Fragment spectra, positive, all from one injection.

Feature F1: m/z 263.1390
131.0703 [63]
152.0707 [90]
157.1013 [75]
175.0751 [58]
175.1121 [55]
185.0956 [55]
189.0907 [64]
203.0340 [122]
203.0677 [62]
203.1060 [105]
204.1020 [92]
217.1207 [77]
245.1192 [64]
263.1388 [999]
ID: The ion is C14H19N2O3+. A better scan would help confirm this. tR 4.6 min.
Peak assignments: m/z 131.0703 C6H11O3+ | m/z 152.0707 C8H10NO2+ | m/z 157.1013 C12H13+ | m/z 175.0751 C11H11O2+ | m/z 175.1121 C12H15O+ | m/z 185.0956 C13H13O+ | m/z 189.0907 C12H13O2+ | m/z 203.1060 C13H15O2+ | m/z 204.1020 C12H14NO2+ | m/z 263.1388 precursor

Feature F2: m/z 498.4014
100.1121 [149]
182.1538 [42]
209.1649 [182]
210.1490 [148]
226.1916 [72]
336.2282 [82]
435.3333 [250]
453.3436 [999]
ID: Neutral losses: C2H7N to 453.3436. By mass alone: 100.1121 C6H14N+. tR 4.7 min.

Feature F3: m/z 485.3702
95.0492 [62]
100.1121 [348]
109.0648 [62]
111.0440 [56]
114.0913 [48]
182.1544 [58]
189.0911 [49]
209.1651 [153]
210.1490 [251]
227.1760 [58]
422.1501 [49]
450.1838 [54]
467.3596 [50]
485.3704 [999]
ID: Ion C25H49N4O5+, likely [M+H]+ of C25H48N4O5; structure open. A better scan would help confirm this. tR 4.6 min.
Peak assignments: m/z 95.0492 C6H7O+ | m/z 100.1121 C6H14N+ | m/z 109.0648 C7H9O+ | m/z 111.0440 C6H7O2+ | m/z 114.0913 C6H12NO+ | m/z 182.1544 C11H20NO+ | m/z 189.0911 C12H13O2+ | m/z 209.1651 C12H21N2O+ | m/z 210.1490 C12H20NO2+ | m/z 227.1760 C12H23N2O2+ | m/z 467.3596 C25H47N4O4+ | m/z 485.3704 precursor

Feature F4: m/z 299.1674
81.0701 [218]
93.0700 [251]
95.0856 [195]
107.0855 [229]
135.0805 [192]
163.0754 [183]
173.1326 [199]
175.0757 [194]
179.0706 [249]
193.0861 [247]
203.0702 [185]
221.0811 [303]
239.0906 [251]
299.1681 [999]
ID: Best ion formula, uncertain: C16H27O3S+. A better scan would help confirm this. tR 4.6 min.
Peak assignments: m/z 81.0701 C6H9+ | m/z 93.0700 C7H9+ | m/z 95.0856 C7H11+ | m/z 107.0855 C8H11+ | m/z 135.0805 C9H11O+ | m/z 163.0754 C10H11O2+ | m/z 173.1326 C13H17+ | m/z 179.0706 C10H11O3+ | m/z 193.0861 C11H13O3+ | m/z 299.1681 precursor

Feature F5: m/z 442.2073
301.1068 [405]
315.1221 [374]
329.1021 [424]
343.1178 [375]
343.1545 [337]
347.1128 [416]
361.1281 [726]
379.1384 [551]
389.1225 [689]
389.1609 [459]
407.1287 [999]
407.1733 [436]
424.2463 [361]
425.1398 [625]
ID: Ion C21H32NO9+, likely [M+NH4]+ of C21H28O9; structure open. tR 4.5 min.

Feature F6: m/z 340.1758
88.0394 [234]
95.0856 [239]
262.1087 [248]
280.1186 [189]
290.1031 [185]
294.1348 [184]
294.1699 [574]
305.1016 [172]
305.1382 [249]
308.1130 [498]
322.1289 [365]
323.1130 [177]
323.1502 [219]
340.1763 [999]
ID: The ion is C17H26NO6+. A better scan would help confirm this. tR 4.5 min.
Peak assignments: m/z 88.0394 C3H6NO2+ | m/z 95.0856 C7H11+ | m/z 280.1186 C14H18NO5+ | m/z 294.1699 C16H24NO4+ | m/z 305.1382 C17H21O5+ | m/z 340.1763 precursor

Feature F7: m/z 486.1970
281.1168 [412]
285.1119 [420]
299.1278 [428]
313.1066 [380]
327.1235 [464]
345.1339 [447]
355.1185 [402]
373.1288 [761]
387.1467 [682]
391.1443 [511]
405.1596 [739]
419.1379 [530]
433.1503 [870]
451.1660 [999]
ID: Ion C22H32NO11+, likely [M+NH4]+ of C22H28O11; structure open. tR 4.6 min.
Peak assignments: m/z 327.1235 C19H19O5+ | m/z 345.1339 C19H21O6+ | m/z 355.1185 C20H19O6+ | m/z 373.1288 C20H21O7+ | m/z 433.1503 C22H25O9+

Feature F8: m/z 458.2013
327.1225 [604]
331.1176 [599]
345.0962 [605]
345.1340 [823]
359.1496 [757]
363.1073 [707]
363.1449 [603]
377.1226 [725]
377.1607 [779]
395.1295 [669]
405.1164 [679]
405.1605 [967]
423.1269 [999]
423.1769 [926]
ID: The ion is C21H32NO10+. tR 4.7 min.
Peak assignments: m/z 327.1225 C19H19O5+ | m/z 331.1176 C18H19O6+ | m/z 345.0962 C18H17O7+ | m/z 345.1340 C19H21O6+ | m/z 359.1496 C20H23O6+ | m/z 363.1073 C18H19O8+ | m/z 363.1449 C19H23O7+ | m/z 377.1226 C19H21O8+ | m/z 377.1607 C20H25O7+

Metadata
Source given for the study: environmental samples
MS platform: Q Exactive
Extract: solid phase extraction (PPL), methanol
Material: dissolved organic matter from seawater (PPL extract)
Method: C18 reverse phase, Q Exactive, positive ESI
Dataset: Lab ETNP 2017 and 2018
